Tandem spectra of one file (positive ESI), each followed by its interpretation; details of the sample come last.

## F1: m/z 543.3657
81.0699 (6, C6H9+), 95.0502 (3), 109.0669 (3), 109.1026 (4), 123.1167 (12, C9H15+), 151.1126 (21, C10H15O+), 371.2393 (3), 375.2508 (100, C23H35O4+ (C10H16O2 lost))
Result: Ion formula probably C33H51O6+. This ion alone may not settle the call. Retention 576 s.

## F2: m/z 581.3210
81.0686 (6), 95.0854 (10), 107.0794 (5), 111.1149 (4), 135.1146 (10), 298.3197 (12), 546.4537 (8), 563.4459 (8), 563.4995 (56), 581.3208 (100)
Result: Ion formula probably C33H50KO6+. This ion alone may not settle the call. Retention 577 s.

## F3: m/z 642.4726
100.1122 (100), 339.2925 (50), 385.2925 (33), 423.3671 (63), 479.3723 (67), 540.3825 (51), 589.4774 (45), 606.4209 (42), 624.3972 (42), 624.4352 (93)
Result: By mass alone: 100.1122 C6H14N+. Retention 577 s.

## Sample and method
Source given for the study: unidentified soil organisms
Acquired on: TripleTOF 5600
Material: soil
Method: positive mode, TripleTOF 5600
Title: Nitrogen deposition soil samples
MassIVE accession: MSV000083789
